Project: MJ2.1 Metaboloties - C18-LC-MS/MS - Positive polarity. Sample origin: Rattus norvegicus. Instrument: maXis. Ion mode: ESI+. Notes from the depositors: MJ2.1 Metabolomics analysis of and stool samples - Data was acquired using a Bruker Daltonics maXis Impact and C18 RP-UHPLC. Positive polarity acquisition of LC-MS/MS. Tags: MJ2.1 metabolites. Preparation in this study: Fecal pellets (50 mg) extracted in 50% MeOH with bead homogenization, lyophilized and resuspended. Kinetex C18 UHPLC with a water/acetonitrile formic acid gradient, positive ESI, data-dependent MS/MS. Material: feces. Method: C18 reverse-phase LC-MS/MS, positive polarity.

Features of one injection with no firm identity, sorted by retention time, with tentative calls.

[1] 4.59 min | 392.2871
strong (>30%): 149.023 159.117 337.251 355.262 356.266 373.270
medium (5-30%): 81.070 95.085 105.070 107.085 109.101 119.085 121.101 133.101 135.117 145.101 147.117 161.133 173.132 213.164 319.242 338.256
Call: C24H39O4+; most likely C24H38O4 as [M+H]+. No structure assigned. The selected precursor is its M+1 isotope peak.

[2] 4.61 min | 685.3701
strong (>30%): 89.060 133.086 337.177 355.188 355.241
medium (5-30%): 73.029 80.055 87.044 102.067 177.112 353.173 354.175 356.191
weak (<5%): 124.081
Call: By mass alone: 133.086 C6H13O3+, 89.060 C4H9O2+, 87.044 C4H7O2+, 73.029 C3H5O2+. Possible markers: 133.086 (polyethylene glycol unit), 89.060 (polyethylene glycol unit). No confident formula. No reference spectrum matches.

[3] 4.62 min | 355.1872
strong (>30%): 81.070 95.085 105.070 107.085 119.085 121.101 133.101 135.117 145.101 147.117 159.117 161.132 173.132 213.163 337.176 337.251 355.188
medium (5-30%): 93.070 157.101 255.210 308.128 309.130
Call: C20H28NaO4+; most likely C20H28O4 as [M+Na]+. No structure assigned.
Peaks: 355.188 = C20H28NaO4+ precursor; 213.163 = C16H21+; 173.132 = C13H17+; 161.132 = C12H17+; 159.117 = C12H15+; 157.101 = C12H13+; 147.117 = C11H15+; 145.101 = C11H13+; 135.117 = C10H15+; 133.101 = C10H13+; 121.101 = C9H13+; 119.085 = C9H11+; 107.085 = C8H11+; 105.070 = C8H9+; 95.085 = C7H11+; 93.070 = C7H9+; 81.070 = C6H9+

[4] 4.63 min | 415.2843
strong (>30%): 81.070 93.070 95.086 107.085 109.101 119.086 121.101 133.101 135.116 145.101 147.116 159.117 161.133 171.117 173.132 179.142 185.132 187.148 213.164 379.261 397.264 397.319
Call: Ion formula C26H39O4+; adduct and structure open.
Peaks: 213.164 = C16H21+; 187.148 = C14H19+; 185.132 = C14H17+; 179.142 = C12H19O+; 173.132 = C13H17+; 171.117 = C13H15+; 161.133 = C12H17+; 159.117 = C12H15+; 147.116 = C11H15+; 145.101 = C11H13+; 135.116 = C10H15+; 133.101 = C10H13+; 121.101 = C9H13+; 119.086 = C9H11+; 109.101 = C8H13+; 107.085 = C8H11+; 95.086 = C7H11+; 93.070 = C7H9+; 81.070 = C6H9+

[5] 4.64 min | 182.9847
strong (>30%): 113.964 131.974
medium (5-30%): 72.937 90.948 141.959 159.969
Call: Reads as inorganic or metal-containing ion.

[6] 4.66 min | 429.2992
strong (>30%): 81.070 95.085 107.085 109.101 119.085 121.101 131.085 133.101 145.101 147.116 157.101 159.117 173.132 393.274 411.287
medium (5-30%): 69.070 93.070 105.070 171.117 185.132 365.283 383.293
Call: Ion formula C27H41O4+; adduct and structure open.
Peaks: 383.293 = C26H39O2+; 365.283 = C26H37O+; 185.132 = C14H17+; 173.132 = C13H17+; 171.117 = C13H15+; 159.117 = C12H15+; 157.101 = C12H13+; 147.116 = C11H15+; 145.101 = C11H13+; 133.101 = C10H13+; 131.085 = C10H11+; 121.101 = C9H13+; 119.085 = C9H11+; 109.101 = C8H13+; 107.085 = C8H11+; 105.070 = C8H9+; 95.085 = C7H11+; 93.070 = C7H9+; 81.070 = C6H9+; 69.070 = C5H9+

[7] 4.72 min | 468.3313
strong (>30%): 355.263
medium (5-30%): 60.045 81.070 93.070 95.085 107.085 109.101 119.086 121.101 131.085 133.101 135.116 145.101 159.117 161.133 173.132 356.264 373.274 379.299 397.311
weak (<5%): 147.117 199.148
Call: C26H46NO6+; most likely C26H42O6 as [M+NH4]+. No structure assigned. Class: Steroids and steroid derivatives.
Peaks: 373.274 = C24H37O3+; 355.263 = C24H35O2+; 199.148 = C15H19+; 173.132 = C13H17+; 161.133 = C12H17+; 159.117 = C12H15+; 147.117 = C11H15+; 145.101 = C11H13+; 135.116 = C10H15+; 133.101 = C10H13+; 131.085 = C10H11+; 121.101 = C9H13+; 119.086 = C9H11+; 109.101 = C8H13+; 107.085 = C8H11+; 95.085 = C7H11+; 93.070 = C7H9+; 81.070 = C6H9+

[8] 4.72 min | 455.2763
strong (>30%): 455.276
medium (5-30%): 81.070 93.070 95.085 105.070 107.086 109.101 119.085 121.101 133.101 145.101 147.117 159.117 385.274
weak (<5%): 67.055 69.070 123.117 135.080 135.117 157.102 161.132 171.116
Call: By mass alone: 171.116 C13H15+, 161.132 C12H17+, 159.117 C12H15+, 157.102 C12H13+, 147.117 C11H15+, 145.101 C11H13+, 135.117 C10H15+, 135.080 C9H11O+, 133.101 C10H13+, 123.117 C9H15+, 121.101 C9H13+, 119.085 C9H11+, 109.101 C8H13+, 107.086 C8H11+, 105.070 C8H9+, 95.085 C7H11+, 93.070 C7H9+, 81.070 C6H9+, 69.070 C5H9+, 67.055 C5H7+. Ranked ion formulas (unconfirmed): C21H44O8P+ (95% of fragment height); C26H40NaO5+ (100% of fragment height). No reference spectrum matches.
